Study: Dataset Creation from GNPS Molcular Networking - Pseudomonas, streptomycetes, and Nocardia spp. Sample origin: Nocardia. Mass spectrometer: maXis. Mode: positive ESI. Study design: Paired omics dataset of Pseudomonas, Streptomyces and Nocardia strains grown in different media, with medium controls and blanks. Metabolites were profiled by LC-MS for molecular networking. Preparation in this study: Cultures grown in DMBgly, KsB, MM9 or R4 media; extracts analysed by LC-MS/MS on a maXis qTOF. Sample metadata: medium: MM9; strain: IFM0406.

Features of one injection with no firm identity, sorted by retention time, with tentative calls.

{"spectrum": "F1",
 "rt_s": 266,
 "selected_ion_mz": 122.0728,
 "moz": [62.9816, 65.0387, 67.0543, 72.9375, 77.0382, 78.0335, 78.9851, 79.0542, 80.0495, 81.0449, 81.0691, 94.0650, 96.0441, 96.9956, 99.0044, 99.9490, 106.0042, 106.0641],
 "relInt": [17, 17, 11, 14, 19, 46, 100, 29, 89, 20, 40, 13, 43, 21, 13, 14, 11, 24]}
Likely formula C6H7N3 ([M+H]+, ion C6H8N3+). Much of the strong signal is not assigned to this ion.

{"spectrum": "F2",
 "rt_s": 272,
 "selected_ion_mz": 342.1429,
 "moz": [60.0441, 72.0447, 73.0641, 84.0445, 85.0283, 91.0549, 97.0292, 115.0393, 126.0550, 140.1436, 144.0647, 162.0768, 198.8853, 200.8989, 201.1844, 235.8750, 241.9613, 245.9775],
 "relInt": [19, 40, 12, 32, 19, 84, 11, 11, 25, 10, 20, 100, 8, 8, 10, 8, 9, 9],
 "ann": ["C2H6NO+", "C3H6NO+", "C4H9O+", "C4H6NO+", "C4H5O2+", "C7H7+", "C5H5O2+", "C5H7O3+", "C6H8NO2+", "C9H18N+", "C6H10NO3+", "C6H12NO4+", "", "", "", "", "", ""]}
Likely formula C12H23NO10 ([M+H]+, ion C12H24NO10+). (p = 0.87).
Ranked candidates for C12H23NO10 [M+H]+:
- Trehalosamine, NC1C(OC2OC(CO)C(O)C(O)C2O)OC(CO)C(O)C1O 0.24
- 6-(alpha-glucosaminyl)-1D-myo-inositol, NC1C(OC2C(O)C(O)C(O)C(O)C2O)OC(CO)C(O)C1O 0.16
- NC(C=O)C(O)C(OC1OC(CO)C(O)C(O)C1O)C(O)CO 0.05
- other 0.55

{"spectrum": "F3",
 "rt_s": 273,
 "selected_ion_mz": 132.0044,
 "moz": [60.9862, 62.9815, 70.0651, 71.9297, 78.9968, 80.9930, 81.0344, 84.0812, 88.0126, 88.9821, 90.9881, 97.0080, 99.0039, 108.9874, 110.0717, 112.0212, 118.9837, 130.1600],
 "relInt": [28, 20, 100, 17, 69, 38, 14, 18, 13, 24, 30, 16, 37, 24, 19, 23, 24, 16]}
Losses from the precursor: CO2 to 88.0126. No formula scored well. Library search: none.

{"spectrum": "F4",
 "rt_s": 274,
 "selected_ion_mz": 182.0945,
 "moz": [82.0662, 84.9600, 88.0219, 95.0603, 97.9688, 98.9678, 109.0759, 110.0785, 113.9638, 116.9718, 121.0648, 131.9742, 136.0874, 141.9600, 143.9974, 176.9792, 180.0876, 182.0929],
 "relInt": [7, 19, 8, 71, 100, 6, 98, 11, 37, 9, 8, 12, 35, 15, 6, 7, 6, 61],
 "ann": ["C5H8N+", "", "", "C5H7N2+", "", "", "C6H9N2+", "", "", "", "", "", "C7H10N3+", "", "", "", "", ""]}
Best ion formula, uncertain: C8H12N3O2+. This spectrum alone may not be enough to confirm it. (p = 0.80).
Ranked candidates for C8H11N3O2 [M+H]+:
- CC1NC(C(=O)O)Cc2[nH]cnc21 0.10
- Cn1cnc2c1CC(C(=O)O)NC2 0.03
- other 0.87

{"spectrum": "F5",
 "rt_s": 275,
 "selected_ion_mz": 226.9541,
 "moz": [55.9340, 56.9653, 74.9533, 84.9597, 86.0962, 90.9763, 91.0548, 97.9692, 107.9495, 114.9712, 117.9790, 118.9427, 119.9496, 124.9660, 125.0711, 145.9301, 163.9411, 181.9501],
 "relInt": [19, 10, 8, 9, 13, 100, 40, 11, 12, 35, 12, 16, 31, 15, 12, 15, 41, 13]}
No formula scored well. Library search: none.

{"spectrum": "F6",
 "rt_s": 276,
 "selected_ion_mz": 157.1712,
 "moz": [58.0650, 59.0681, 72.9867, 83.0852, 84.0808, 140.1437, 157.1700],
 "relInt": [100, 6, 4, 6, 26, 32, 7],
 "ann": ["C3H8N+", "", "", "C6H11+", "C5H10N+", "C9H18N+", "C9H21N2+ precursor"]}
Likely formula C9H20N2 ([M+H]+, ion C9H21N2+). (p = 0.87)

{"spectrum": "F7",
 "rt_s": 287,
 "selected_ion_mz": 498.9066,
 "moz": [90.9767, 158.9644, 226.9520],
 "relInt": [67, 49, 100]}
Reads as salt cluster ion (C7H3O10F6Na6+). (p = 0.96)

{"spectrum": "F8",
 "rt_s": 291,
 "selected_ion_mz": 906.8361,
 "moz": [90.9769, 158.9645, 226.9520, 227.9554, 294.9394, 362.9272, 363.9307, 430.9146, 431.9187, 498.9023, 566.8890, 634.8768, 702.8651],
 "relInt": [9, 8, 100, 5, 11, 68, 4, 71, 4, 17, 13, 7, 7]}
Reads as salt cluster ion (C13H13O26Na14+). (p = 0.90)

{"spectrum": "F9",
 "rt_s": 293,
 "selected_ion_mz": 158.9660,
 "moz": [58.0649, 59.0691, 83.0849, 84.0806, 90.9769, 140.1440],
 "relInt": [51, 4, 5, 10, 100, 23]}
No formula scored well. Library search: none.

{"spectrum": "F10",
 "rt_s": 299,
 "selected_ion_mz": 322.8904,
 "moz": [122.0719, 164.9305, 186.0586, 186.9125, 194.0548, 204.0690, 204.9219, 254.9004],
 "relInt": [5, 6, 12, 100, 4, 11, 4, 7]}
Reads as inorganic or metal-containing ion. (p = 0.80)

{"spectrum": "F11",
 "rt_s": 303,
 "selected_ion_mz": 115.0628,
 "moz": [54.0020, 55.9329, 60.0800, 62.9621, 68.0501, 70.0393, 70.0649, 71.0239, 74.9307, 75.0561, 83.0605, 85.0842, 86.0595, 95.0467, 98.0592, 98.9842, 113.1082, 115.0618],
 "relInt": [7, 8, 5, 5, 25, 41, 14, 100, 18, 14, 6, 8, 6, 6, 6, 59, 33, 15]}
Losses from the precursor: CH3NO to 70.0393. By mass alone: 86.0595 C4H8NO+, 71.0239 C2H3N2O+, 70.0649 C4H8N+, 68.0501 C4H6N+. No formula scored well. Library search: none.

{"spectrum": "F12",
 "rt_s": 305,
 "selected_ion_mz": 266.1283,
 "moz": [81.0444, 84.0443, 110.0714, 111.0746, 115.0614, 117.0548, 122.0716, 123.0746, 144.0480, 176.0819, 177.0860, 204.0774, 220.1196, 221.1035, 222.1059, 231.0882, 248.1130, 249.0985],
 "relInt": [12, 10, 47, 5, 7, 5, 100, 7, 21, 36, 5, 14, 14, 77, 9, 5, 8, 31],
 "ann": ["C4H5N2+", "C4H6NO+", "C5H8N3+", "", "", "C5H9O3+", "C6H8N3+", "", "", "C9H10N3O+", "", "C10H10N3O2+", "C10H14N5O+", "C10H13N4O2+", "", "C11H11N4O2+", "C11H14N5O2+", "C11H13N4O3+"]}
Likely formula C11H15N5O3 ([M+H]+, ion C11H16N5O3+). Class: Carboxylic acids and derivatives. (p = 0.85).
Ranked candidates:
- NC(=O)CCC1NC(=O)C(Cc2cnc[nH]2)NC1=O as [M+H]+ (in silico) 0.19
- glutaminylhistidine, NC(=O)CCC(N)C(=O)NC(Cc1cnc[nH]1)C(=O)O as [M+H-H2O]+ 0.04
- other 0.77

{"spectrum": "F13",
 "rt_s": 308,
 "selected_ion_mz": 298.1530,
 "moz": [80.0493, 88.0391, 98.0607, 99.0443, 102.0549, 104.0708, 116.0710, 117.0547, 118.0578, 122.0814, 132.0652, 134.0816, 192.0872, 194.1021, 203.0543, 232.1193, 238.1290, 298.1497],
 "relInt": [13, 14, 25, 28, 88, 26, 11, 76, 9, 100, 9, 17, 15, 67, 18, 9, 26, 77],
 "ann": ["C5H6N+", "C3H6NO2+", "C5H8NO+", "C5H7O2+", "C4H8NO2+", "C4H10NO2+", "C5H10NO2+", "C5H9O3+", "", "C4H12NO3+", "C5H10NO3+", "C5H12NO3+", "C7H14NO5+", "C7H16NO5+", "C8H11O6+", "C10H18NO5+", "C9H20NO6+", "C11H24NO8+ precursor"]}
Best ion formula, uncertain: C11H24NO8+. (p = 0.66)

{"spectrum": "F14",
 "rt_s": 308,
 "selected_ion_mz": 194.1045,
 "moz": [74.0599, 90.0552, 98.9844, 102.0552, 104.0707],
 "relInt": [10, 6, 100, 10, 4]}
Best ion formula, uncertain: C7H16NO5+. This spectrum alone may not be enough to confirm it. Much of the strong signal is not assigned to this ion.

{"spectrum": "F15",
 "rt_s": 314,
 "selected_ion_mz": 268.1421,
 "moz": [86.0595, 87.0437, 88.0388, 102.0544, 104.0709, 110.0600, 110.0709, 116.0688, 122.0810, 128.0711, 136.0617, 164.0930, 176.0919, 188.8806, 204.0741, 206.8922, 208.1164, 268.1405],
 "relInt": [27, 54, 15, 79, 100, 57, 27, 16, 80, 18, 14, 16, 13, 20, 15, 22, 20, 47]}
Losses from the precursor: C6H10O4 to 122.0810. By mass alone: 122.0810 C4H12NO3+, 110.0709 C5H8N3+, 104.0709 C4H10NO2+, 102.0544 C4H8NO2+, 88.0388 C3H6NO2+, 87.0437 C4H7O2+, 86.0595 C4H8NO+. Often a marker: 110.0709 (histidine immonium); isomers are possible. Tentative formulas, best first: C10H22NO7+ 0.40. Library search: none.

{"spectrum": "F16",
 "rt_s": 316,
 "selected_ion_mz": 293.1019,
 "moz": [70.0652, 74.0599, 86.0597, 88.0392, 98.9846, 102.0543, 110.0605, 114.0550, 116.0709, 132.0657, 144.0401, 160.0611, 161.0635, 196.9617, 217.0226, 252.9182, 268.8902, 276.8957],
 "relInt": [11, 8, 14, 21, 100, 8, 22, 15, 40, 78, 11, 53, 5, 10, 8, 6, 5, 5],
 "ann": ["C4H8N+", "C3H8NO+", "C4H8NO+", "C3H6NO2+", "", "C4H8NO2+", "C6H8NO+", "C5H8NO2+", "C5H10NO2+", "C5H10NO3+", "", "C6H10NO4+", "", "", "", "", "", ""]}
Ion formula C10H17N2O8+; adduct and structure open. Class: Carboxylic acids and derivatives. (p = 0.99)

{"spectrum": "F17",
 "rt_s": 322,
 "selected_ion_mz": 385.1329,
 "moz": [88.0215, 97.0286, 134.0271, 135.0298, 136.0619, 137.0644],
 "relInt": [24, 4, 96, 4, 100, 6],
 "ann": ["C3H6NS+", "C5H5O2+", "C4H8NO2S+", "", "C5H6N5+", ""]}
[M+H]+ of C14H20N6O5S; best candidate, uncertain: S-adenosylhomocysteine, Nc1ncnc2c1ncn2C1OC(CSCCC(N)C(=O)O)C(O)C1O. Class: 5'-deoxyribonucleosides. (p = 0.69).
Ranked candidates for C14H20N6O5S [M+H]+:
- S-adenosylhomocysteine, Nc1ncnc2c1ncn2C1OC(CSCCC(N)C(=O)O)C(O)C1O 0.69
- other 0.31

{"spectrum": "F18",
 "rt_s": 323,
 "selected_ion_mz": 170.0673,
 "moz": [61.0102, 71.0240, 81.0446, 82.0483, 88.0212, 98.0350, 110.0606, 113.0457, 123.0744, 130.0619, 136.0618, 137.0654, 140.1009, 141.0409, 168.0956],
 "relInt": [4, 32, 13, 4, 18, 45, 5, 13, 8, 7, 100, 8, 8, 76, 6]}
By mass alone: 81.0446 C4H5N2+, 71.0240 C2H3N2O+. No formula scored well. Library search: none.

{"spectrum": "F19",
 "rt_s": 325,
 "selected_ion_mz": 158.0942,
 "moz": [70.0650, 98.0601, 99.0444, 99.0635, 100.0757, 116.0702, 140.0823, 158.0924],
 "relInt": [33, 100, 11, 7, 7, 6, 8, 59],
 "ann": ["C4H8N+", "C5H8NO+", "C5H7O2+", "", "C5H10NO+", "C5H10NO2+", "C6H10N3O+", "C6H12N3O2+ precursor"]}
Likely formula C6H11N3O2 ([M+H]+, ion C6H12N3O2+). (p = 0.85)

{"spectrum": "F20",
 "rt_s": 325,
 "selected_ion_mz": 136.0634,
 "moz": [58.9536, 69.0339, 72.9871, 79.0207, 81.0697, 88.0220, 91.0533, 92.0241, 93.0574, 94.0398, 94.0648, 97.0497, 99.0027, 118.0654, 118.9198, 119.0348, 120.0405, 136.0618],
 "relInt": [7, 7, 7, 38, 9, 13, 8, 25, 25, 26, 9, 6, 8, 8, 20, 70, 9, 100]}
Ion formula C5H6N5+; adduct and structure open.

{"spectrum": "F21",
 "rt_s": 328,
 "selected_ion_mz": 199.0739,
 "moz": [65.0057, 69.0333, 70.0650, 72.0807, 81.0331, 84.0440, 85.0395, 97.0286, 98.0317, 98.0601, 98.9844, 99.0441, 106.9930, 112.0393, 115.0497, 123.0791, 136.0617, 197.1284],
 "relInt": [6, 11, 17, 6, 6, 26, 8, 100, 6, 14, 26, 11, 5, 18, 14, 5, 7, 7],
 "ann": ["", "C4H5O+", "C4H8N+", "", "C5H5O+", "C4H6NO+", "C3H5N2O+", "C5H5O2+", "", "C5H8NO+", "", "C5H7O2+", "", "C5H6NO2+", "C4H7N2O2+", "", "", ""]}
Best ion formula, uncertain: C8H11N2O4+. (p = 0.61)

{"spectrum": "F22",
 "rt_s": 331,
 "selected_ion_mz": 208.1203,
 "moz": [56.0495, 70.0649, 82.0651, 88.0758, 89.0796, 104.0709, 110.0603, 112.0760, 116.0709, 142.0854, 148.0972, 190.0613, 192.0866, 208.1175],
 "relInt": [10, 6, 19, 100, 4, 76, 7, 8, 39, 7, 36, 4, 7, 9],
 "ann": ["C3H6N+", "C4H8N+", "C5H8N+", "C4H10NO+", "", "C4H10NO2+", "C6H8NO+", "C6H10NO+", "C5H10NO2+", "C7H12NO2+", "C6H14NO3+", "", "C7H14NO5+", "C8H18NO5+ precursor"]}
Likely formula C8H17NO5 ([M+H]+, ion C8H18NO5+). Class: Carboxylic acids and derivatives. (p = 0.83)

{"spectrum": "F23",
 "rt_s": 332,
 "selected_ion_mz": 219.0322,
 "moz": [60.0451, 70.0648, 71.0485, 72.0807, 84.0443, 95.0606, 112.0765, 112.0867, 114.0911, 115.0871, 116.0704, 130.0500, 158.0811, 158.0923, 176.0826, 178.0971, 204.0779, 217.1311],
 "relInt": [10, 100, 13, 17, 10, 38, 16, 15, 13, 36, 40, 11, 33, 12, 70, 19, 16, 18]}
No formula scored well. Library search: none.

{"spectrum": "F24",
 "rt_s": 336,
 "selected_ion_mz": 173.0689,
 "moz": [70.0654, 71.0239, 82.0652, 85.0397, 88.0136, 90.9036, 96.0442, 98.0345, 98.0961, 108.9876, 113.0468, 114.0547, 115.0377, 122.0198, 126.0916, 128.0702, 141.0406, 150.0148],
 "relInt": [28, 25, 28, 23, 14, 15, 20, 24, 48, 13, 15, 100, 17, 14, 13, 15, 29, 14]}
Best ion formula, uncertain: C5H9N4O3+.

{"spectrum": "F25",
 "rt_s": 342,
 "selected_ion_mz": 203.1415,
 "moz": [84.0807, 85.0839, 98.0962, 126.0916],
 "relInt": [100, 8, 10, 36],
 "ann": ["C5H10N+", "", "C6H12N+", "C7H12NO+"]}
Likely formula C9H18N2O3 ([M+H]+, ion C9H19N2O3+). (p = 0.74)
